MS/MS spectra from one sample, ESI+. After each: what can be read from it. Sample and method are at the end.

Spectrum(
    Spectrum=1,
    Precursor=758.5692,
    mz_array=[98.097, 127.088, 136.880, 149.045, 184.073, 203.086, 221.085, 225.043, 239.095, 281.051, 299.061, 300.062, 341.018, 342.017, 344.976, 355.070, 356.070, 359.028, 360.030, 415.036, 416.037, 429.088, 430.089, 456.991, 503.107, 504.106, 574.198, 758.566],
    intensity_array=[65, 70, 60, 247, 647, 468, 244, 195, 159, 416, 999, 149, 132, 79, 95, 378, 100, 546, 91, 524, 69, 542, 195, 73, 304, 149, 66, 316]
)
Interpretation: Formula: undetermined. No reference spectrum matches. The spectrum may be mixed. It comes off at 1583 s. CE 21.

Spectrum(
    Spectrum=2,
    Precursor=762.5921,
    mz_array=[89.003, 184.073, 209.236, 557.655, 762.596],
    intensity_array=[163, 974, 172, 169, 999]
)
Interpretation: Likely the lipid PC 34:1 (C42H82NO8P, [M+H]+). What was isolated is the M+2 isotope of that ion. (p = 0.81). It comes off at 1587 s. CE 21.

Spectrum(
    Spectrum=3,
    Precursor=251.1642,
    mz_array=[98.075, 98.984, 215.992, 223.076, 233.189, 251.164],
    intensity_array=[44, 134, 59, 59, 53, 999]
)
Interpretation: Tentative composition C15H23O3+. It comes off at 1591 s. CE 21.

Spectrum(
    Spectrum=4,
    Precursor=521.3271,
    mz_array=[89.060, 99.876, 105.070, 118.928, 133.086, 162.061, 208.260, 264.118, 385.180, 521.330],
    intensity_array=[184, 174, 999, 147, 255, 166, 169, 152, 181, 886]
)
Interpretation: Formula: undetermined. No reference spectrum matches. It comes off at 1597 s. CE 21.

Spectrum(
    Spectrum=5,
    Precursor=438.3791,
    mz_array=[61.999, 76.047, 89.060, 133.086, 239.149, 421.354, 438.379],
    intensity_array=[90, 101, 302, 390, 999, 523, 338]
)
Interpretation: Formula: undetermined. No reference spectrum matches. It comes off at 1610 s. CE 21.

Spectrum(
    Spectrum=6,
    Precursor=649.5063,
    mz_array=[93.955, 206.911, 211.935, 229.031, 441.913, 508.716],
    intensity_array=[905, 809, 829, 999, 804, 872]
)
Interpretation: Likely inorganic or metal-containing ion. (p = 0.65). It comes off at 1610 s. CE 21.

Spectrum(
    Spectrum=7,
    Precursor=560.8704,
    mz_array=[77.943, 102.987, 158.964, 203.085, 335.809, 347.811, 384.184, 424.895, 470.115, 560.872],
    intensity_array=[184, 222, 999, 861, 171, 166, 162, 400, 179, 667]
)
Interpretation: Likely inorganic or metal-containing ion. A better scan would help confirm this. (p = 0.67). It comes off at 1613 s. CE 21.

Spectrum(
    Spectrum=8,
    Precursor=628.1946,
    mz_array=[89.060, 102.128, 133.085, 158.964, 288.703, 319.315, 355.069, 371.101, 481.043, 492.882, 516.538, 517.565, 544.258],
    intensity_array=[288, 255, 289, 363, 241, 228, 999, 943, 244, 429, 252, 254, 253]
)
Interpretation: Likely siloxane background ion. A better scan would help confirm this. (p = 0.93). It comes off at 1620 s. CE 21.

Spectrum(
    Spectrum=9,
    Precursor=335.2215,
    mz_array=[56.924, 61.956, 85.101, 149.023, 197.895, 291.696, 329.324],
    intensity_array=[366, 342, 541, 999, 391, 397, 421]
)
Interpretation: Tentatively Dihexyl phthalate, CCCCCCOC(=O)c1ccccc1C(=O)OCCCCCC or a related isomer (C20H30O4, [M+H]+). Much of the strong signal is not assigned to this ion. It comes off at 1625 s. CE 21.

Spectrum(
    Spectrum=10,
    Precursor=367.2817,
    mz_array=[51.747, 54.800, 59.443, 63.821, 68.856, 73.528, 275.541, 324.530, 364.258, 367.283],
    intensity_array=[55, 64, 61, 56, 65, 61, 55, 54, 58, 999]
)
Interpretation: Ion formula C20H40NaO4+; adduct and structure open. Another ion of the same compound would help confirm this. It comes off at 1630 s. CE 21.

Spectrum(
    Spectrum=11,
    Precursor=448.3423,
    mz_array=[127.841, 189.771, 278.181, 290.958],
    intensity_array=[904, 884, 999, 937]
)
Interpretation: Tentative composition C27H46NO4+. Much of the strong signal is not assigned to this ion. It comes off at 1636 s. CE 21.

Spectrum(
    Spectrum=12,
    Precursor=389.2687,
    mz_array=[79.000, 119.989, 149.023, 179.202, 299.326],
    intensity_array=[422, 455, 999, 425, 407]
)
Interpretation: Tentative composition C24H37O4+. It comes off at 1643 s. CE 21.

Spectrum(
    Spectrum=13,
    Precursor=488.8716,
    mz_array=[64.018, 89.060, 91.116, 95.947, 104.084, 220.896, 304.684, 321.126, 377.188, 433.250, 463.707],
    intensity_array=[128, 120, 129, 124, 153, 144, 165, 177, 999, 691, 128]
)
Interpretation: Formula: undetermined. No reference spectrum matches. It comes off at 1645 s. CE 21.

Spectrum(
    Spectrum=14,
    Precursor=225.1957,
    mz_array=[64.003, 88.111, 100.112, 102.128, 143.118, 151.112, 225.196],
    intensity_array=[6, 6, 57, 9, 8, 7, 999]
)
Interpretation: [M+H]+ of C13H24N2O, probably Dicyclohexylurea, O=C(NC1CCCCC1)NC1CCCCC1. Likely class: Organic carbonic acids and derivatives. (p = 0.90). It comes off at 1653 s. CE 21.
Fragment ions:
  m/z 88.111 C5H14N+
  m/z 100.112 C6H14N+ (piece *NC1CCCCC1)
  m/z 102.128 C6H16N+
  m/z 143.118 C7H15N2O+ (piece *NC(=O)NC1CCCCC1)
  m/z 151.112 C10H15O+
  m/z 225.196 precursor
Ranked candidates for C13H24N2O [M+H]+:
  Dicyclohexylurea, O=C(NC1CCCCC1)NC1CCCCC1, p=0.90
  not listed, p=0.10

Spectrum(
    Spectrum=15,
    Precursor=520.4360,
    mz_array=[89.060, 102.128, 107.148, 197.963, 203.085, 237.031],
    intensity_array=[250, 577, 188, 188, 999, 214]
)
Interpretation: Formula candidates: C32H58NO4+ (score 0.63, explains 63%). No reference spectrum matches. It comes off at 1671 s. CE 21.

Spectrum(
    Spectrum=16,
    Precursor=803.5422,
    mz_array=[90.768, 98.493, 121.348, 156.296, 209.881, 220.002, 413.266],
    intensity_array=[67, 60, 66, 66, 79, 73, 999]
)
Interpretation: Tentative composition C48H76NaO8+. (p = 0.59). It comes off at 1681 s. CE 21.
Fragment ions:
  m/z 413.266 C24H38NaO4+

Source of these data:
Source: Homo sapiens; human cytomegalovirus
MS platform: Thermo Orbitrap Exploris 240
Strain: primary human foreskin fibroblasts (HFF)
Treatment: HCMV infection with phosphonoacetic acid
Dose: 100 ug/mL
Method: positive mode, reversed phase C18
Time: 72 hours post infection
Material: cultured primary fibroblast cells
Study: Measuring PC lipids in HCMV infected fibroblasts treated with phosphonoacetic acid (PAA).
